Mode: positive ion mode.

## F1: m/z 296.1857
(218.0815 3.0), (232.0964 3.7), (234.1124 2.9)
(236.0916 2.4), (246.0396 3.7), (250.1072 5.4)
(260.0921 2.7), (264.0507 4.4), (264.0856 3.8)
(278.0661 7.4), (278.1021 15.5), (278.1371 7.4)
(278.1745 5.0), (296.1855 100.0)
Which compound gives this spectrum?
Losses from the precursor: H2O to 278.1745. Ion formula probably C16H26NO4+. Another ion of the same compound would help confirm this. Eluted at 472 s.

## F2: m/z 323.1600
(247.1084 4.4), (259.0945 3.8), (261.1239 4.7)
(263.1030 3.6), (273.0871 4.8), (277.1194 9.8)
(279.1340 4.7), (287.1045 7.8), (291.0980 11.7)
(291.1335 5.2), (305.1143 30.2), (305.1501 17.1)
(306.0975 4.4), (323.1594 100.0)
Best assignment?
Losses from the precursor: H2O to 305.1501, CH4O to 291.1335, C2H6O to 277.1194. The ion is C16H23N2O5+. Another ion of the same compound would help confirm this. Eluted at 465 s.

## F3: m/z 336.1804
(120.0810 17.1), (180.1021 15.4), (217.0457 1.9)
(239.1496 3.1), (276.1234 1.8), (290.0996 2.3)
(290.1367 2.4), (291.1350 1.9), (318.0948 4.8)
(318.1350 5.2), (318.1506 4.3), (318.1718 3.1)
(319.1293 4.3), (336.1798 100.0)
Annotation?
Fragments with one fitting formula: 120.0810 C8H10N+. Eluted at 464 s.

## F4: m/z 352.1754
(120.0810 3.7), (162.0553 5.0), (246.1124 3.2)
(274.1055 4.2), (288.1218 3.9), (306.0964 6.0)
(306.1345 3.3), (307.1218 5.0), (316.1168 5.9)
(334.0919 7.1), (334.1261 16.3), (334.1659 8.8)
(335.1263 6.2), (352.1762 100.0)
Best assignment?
Losses from the precursor: H2O to 334.1659, C2H6O to 306.1345. Ion formula probably C18H26NO6+. Eluted at 476 s.

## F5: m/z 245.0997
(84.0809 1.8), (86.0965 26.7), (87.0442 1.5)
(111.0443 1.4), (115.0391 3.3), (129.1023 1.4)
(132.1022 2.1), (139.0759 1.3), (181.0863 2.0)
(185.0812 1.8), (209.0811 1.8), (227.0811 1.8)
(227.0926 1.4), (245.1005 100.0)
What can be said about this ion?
Fragments with one fitting formula: 87.0442 C4H7O2+, 86.0965 C5H12N+, 84.0809 C5H10N+. Formula candidates: C7H13N6O4+, score 0.53. If right, neutral C7H12N6O4, [M+H]+. Eluted at 477 s.

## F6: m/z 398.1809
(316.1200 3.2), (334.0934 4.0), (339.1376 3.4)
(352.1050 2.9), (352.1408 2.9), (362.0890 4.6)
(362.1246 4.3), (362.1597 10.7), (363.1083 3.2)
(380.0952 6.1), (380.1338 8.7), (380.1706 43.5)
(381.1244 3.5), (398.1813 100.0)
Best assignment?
Losses from the precursor: H2O to 380.1706, 2 H2O to 362.1597. Formula candidates: C19H28NO8+, score 0.82. If right, neutral C19H27NO8, [M+H]+. Eluted at 466 s.

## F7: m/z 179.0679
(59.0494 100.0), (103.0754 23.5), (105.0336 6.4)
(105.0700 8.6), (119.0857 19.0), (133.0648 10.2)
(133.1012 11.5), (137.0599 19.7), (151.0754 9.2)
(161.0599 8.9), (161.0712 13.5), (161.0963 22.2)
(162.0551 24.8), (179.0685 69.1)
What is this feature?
Ion formula probably C8H12NaO3+. Eluted at 465 s.

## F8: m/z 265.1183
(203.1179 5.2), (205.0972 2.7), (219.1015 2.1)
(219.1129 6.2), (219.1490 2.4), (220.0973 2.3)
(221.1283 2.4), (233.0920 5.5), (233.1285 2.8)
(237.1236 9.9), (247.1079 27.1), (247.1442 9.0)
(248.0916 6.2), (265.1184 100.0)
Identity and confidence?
Losses from the precursor: NH3 to 248.0916, H2O to 247.1079, CO to 237.1236, CH2O2 to 219.1129. C13H17N2O4+; most likely C13H16N2O4 as [M+H]+. No structure assigned. This scan alone may not settle the call. Eluted at 471 s.

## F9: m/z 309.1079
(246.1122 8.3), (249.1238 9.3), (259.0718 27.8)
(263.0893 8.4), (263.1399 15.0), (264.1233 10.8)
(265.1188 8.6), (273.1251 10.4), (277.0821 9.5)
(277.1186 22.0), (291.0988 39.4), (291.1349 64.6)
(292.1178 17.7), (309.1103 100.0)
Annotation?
Losses from the precursor: H2O to 291.0988, CH4O to 277.0821, CO2 to 265.1188. Ion formula probably C14H17N2O6+. This spectrum alone may not be enough to confirm it. Eluted at 473 s.

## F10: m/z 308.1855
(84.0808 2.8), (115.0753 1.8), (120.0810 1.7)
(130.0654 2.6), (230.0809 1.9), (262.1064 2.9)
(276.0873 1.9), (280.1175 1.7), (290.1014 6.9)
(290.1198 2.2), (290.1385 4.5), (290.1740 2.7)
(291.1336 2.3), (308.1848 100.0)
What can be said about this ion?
Losses from the precursor: H2O to 290.1740. Ion formula probably C17H26NO4+. This spectrum alone may not be enough to confirm it. Eluted at 470 s.

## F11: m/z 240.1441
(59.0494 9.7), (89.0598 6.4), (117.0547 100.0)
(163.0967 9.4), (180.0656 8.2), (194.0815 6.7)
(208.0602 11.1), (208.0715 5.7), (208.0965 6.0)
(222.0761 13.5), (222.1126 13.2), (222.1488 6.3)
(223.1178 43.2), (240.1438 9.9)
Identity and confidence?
Losses from the precursor: NH3 to 223.1178. [M+NH4]+ of C9H18O6; a weak lead is methyl 2-[2-[2-(2-hydroxyethoxy)ethoxy]ethoxy]acetate, COC(=O)COCCOCCOCCO or something close to it. Likely class: Carboxylic acids and derivatives. Eluted at 474 s.
Candidates for C9H18O6 [M+NH4]+, with the chance of each: methyl 2-[2-[2-(2-hydroxyethoxy)ethoxy]ethoxy]acetate, COC(=O)COCCOCCOCCO (0.44); 2-[2-(2-hydroxyethoxy)ethoxy]ethyl 2-methoxyacetate, COCC(=O)OCCOCCOCCO (0.04); other (0.52)

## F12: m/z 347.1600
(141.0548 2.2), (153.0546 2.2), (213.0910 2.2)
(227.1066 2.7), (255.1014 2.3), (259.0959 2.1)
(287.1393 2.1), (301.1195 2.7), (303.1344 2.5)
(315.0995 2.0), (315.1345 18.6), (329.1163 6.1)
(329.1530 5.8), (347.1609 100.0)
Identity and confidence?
Losses from the precursor: CH4O to 315.1345, C2H6O to 301.1195, C2H4O2 to 287.1393. Ion formula probably C18H23N2O5+. Eluted at 472 s.

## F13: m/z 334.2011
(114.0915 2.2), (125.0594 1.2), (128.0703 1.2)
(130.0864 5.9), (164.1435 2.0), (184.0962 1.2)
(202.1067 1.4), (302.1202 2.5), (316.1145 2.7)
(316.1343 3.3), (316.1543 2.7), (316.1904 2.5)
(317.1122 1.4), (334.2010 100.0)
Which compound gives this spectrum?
Losses from the precursor: H2O to 316.1904. Ion formula probably C19H28NO4+. This scan alone may not settle the call. Eluted at 474 s.

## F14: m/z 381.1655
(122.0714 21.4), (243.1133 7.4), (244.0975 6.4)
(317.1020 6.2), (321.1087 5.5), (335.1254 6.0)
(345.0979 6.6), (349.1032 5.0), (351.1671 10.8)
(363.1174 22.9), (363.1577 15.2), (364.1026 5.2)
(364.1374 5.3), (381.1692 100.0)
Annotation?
Fragments with one fitting formula: 122.0714 C6H8N3+. Eluted at 460 s.

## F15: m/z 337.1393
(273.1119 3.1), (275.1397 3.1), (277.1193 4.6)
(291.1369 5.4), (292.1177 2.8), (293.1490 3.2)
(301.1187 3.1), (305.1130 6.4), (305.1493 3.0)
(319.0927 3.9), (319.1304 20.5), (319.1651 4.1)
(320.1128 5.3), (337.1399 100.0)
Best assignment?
Losses from the precursor: NH3 to 320.1128, CH4O to 305.1130, CO2 to 293.1490, C2H4O2 to 277.1193. The ion is C16H21N2O6+. Eluted at 462 s.

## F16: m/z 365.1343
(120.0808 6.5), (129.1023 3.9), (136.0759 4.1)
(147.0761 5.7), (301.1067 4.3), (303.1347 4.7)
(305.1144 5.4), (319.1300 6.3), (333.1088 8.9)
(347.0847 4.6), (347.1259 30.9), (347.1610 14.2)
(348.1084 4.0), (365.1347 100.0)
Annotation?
Losses from the precursor: NH3 to 348.1084, CH4O to 333.1088, CH2O2 to 319.1300, C2H4O2 to 305.1144. C17H21N2O7+; most likely C17H20N2O7 as [M+H]+. No structure assigned. This scan alone may not settle the call. Eluted at 458 s.

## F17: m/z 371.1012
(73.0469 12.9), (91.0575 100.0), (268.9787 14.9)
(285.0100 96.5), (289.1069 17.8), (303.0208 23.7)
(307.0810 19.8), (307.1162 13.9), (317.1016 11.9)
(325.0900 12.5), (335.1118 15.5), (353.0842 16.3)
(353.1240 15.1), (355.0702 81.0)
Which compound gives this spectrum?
[M+Na]+ of C15H19F3N2O2S; a weak lead is COC(=O)CCN1CCN(c2cccc(SC(F)(F)F)c2)CC1 or something close to it. Eluted at 476 s.

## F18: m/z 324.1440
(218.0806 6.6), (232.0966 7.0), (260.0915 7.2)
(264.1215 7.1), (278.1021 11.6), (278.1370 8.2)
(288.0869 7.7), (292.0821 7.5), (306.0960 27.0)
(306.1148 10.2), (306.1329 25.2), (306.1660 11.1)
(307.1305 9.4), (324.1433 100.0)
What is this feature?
Losses from the precursor: H2O to 306.1329, C2H6O to 278.1021. Ion formula probably C16H22NO6+. This spectrum alone may not be enough to confirm it. Eluted at 470 s.

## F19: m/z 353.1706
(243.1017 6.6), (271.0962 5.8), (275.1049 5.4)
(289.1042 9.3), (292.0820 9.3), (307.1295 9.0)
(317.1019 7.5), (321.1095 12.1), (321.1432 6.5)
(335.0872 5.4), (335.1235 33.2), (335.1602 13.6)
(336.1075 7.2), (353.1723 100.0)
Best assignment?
Reads as metal adduct ion. Eluted at 475 s.

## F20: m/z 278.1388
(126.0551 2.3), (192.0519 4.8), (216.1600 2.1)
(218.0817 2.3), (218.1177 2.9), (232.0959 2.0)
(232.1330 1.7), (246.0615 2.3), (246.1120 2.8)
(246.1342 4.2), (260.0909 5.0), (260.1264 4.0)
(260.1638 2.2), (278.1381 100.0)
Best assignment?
Losses from the precursor: CH4O to 246.1120, CH2O2 to 232.1330, C2H4O2 to 218.1177. C15H20NO4+; most likely C15H19NO4 as [M+H]+. No structure assigned. Eluted at 466 s.

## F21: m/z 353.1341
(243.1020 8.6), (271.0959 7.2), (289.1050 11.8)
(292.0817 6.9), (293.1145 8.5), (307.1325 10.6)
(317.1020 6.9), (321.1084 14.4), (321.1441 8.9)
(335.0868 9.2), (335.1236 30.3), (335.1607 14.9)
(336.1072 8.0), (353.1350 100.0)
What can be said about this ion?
Losses from the precursor: NH3 to 336.1072, H2O to 335.1236, CH4O to 321.1084. Ion formula probably C16H21N2O7+. This scan alone may not settle the call. Eluted at 470 s.

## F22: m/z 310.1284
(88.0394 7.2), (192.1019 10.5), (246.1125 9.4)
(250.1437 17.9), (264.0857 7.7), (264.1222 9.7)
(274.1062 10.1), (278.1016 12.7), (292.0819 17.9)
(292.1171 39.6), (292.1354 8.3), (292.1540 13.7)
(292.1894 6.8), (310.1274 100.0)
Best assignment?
Losses from the precursor: H2O to 292.1171, CH4O to 278.1016, CH2O2 to 264.1222, CH2O2 + H2O to 246.1125. C15H20NO6+; most likely C15H19NO6 as [M+H]+. No structure assigned. Eluted at 469 s.

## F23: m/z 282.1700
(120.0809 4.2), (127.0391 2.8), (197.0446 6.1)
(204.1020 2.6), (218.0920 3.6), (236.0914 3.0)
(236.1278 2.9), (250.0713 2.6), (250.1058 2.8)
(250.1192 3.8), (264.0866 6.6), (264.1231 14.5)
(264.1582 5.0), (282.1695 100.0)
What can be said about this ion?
Losses from the precursor: C2H6O to 236.1278. Ion formula probably C15H24NO4+. Eluted at 470 s.

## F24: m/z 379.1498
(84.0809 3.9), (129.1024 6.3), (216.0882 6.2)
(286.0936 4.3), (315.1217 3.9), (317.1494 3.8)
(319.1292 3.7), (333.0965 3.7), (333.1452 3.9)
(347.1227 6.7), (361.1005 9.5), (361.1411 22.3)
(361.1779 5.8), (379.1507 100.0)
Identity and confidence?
Losses from the precursor: CH2O2 to 333.1452, C2H4O2 to 319.1292. Ion formula probably C18H23N2O7+. Eluted at 464 s.

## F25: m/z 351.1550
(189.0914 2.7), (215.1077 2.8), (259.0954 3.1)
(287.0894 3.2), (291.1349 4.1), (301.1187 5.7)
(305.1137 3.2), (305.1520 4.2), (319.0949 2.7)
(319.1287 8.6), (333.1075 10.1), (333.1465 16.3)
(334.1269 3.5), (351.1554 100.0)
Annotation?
Losses from the precursor: CH4O to 319.1287, C2H6O to 305.1137, C2H4O2 to 291.1349. The ion is C17H23N2O6+. Eluted at 476 s.

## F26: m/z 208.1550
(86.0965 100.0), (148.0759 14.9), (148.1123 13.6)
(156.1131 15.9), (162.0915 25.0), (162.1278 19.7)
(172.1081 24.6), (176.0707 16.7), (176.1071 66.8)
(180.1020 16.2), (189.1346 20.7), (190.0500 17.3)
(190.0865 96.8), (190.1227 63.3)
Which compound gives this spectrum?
Fragments with one fitting formula: 86.0965 C5H12N+. Eluted at 467 s.

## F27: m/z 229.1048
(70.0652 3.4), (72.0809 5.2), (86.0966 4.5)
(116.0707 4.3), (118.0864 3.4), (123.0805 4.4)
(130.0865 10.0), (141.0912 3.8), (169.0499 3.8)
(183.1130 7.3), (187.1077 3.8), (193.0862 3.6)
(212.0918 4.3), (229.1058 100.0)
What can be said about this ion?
Fragments with one fitting formula: 169.0499 C8H9O4+, 86.0966 C5H12N+, 72.0809 C4H10N+. Eluted at 460 s.

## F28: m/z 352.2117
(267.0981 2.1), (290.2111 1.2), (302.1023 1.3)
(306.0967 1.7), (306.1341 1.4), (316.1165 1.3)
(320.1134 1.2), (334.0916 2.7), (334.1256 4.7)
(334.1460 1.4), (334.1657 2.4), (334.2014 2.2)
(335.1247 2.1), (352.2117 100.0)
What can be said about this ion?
Losses from the precursor: H2O to 334.2014. Ion formula probably C19H30NO5+. Another ion of the same compound would help confirm this. Eluted at 466 s.

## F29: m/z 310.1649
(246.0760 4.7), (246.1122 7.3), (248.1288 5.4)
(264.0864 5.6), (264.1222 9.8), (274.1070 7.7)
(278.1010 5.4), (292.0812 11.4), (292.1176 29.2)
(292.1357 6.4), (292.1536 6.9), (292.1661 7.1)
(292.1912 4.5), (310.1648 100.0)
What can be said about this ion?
Losses from the precursor: H2O to 292.1536, C2H6O to 264.1222. Ion formula probably C16H24NO5+. This scan alone may not settle the call. Eluted at 464 s.

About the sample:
Source given for the study: environmental samples
Study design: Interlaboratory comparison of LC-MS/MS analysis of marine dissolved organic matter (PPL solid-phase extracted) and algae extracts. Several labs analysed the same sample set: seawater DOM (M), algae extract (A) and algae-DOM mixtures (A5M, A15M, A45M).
Extract: PPL solid-phase extraction
Material: algae extract 15% in marine DOM
Method: laboratory 24
Study: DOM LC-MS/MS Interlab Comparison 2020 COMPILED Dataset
